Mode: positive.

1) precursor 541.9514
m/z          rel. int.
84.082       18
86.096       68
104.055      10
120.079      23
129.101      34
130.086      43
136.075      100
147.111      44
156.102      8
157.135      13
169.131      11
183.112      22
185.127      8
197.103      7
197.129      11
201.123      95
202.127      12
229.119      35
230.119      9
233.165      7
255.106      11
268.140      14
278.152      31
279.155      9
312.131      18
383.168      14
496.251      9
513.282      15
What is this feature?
Small ions: 147.111 C6H15N2O2+, 86.096 C5H12N+, 84.082 C5H10N+. Retention 258 s.

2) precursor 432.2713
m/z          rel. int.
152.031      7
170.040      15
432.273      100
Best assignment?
Ion formula C23H39NNaO5+; adduct and structure open. This scan alone may not settle the call. Retention 452 s.

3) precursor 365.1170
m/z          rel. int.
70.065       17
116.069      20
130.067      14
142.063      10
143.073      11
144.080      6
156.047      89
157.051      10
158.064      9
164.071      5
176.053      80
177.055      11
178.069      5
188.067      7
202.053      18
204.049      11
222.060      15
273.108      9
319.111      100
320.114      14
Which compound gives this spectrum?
Mass differences fit CH2O2 to 319.111. Small ions: 116.069 C5H10NO2+, 70.065 C4H8N+. Retention 289 s.

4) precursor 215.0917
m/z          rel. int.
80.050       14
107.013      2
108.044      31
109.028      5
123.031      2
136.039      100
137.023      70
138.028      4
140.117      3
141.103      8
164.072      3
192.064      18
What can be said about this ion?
Small ions: 141.103 C7H13N2O+, 80.050 C5H6N+. Retention 274 s.

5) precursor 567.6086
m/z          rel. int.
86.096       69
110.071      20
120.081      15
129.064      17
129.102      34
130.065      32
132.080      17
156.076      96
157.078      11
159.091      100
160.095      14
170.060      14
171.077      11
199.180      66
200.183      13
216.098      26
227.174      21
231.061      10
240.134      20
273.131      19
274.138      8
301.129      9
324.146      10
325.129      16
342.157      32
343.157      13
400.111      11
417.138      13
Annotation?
Small ions: 130.065 C9H8N+, 120.081 C8H10N+, 86.096 C5H12N+. Retention 262 s.

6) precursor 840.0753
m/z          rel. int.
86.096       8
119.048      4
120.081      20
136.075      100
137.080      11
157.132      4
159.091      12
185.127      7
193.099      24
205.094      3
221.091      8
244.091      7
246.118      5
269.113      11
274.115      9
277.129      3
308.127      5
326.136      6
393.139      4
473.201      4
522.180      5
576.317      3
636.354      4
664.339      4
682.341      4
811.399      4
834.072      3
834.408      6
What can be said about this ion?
Small ions: 120.081 C8H10N+, 86.096 C5H12N+. Retention 285 s.

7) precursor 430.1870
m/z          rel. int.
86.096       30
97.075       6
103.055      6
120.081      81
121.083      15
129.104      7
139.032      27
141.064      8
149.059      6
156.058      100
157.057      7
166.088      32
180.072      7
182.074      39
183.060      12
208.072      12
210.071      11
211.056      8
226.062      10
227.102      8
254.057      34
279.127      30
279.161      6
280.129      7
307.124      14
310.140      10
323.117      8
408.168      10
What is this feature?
Small ions: 120.081 C8H10N+, 86.096 C5H12N+. Retention 257 s.

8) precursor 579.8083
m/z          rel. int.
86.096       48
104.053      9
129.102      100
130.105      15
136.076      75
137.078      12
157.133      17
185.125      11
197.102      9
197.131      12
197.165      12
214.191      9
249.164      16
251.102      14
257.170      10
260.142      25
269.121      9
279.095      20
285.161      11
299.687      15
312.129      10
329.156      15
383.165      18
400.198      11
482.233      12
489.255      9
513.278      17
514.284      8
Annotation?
Small ions: 86.096 C5H12N+. Retention 296 s.

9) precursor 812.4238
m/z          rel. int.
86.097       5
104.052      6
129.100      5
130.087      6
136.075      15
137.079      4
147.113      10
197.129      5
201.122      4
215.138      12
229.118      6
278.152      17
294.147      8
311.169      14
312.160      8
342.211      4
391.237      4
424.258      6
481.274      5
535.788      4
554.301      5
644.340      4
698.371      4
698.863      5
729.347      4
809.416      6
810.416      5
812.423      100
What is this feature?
Small ions: 130.087 C6H12NO2+, 86.097 C5H12N+. Retention 258 s.

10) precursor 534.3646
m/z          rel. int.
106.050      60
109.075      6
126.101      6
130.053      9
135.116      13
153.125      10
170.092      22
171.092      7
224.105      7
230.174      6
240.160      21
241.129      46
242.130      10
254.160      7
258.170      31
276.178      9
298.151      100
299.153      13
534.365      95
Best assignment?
Small ions: 135.116 C10H15+, 106.050 C3H8NO3+. Retention 374 s.

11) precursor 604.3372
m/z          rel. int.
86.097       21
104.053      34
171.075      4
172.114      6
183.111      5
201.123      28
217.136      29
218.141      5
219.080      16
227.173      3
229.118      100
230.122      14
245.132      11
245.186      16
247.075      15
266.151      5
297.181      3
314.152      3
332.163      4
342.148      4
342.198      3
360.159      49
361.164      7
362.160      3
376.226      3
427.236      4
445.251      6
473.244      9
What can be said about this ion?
Likely formula C27H49N5O8S ([M+H]+, ion C27H50N5O8S+). Confidence 0.89. Retention 266 s.
Assigned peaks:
- 86.097 C5H12N+
- 104.053 C4H10NS+
- 171.075 C7H11N2O3+
- 172.114 C9H18NS+
- 201.123 C9H17N2O3+
- 217.136 C10H21N2OS+
- 229.118 C10H17N2O4+
- 245.186 C12H25N2O3+
- 360.159 C15H26N3O5S+

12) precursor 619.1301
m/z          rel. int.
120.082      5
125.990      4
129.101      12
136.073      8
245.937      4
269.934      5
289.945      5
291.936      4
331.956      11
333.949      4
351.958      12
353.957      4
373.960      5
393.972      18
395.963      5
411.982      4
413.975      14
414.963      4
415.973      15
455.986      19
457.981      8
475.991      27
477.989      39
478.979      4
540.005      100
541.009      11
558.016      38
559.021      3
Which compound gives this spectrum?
Tentative composition C22H28N8NaO8S2+. Retention 352 s.

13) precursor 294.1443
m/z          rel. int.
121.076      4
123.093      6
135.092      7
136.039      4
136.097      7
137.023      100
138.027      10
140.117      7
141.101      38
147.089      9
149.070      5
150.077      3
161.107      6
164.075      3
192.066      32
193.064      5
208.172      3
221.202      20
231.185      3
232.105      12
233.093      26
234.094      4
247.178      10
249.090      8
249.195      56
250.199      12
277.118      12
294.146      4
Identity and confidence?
Mass differences fit NH3 to 277.118. Small ions: 123.093 C7H11N2+. Retention 273 s.

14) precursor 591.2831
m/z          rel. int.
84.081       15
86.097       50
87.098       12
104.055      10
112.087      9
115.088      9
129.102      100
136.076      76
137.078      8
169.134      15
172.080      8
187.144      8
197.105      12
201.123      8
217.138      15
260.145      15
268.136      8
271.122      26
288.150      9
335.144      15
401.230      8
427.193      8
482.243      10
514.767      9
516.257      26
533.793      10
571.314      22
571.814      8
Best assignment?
Small ions: 86.097 C5H12N+, 84.081 C5H10N+. Retention 333 s.

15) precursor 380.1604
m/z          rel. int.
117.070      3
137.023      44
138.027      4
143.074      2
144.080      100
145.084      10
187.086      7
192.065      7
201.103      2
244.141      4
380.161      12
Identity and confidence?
Likely formula C21H21N3O4 ([M+H]+, ion C21H22N3O4+). Confidence 0.86. Retention 343 s.
Possible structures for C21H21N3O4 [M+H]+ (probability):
- 13% CC1OC(c2cccc(O)c2O)=NC1C(=O)NCCc1c[nH]c2ccccc12 (in silico)
- 87% something else
Assigned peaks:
- 137.023 C7H5O3+
- 144.080 C10H10N+
- 187.086 C11H11N2O+
- 192.065 C10H10NO3+
- 380.161 C21H22N3O4+ (precursor)

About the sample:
Source given for the study: food metagenome
Mass spectrometer: maXis
Sample metadata: extract: ethanol; method: C18 reversed-phase UHPLC, maXis Impact, positive mode; material: turkey
Data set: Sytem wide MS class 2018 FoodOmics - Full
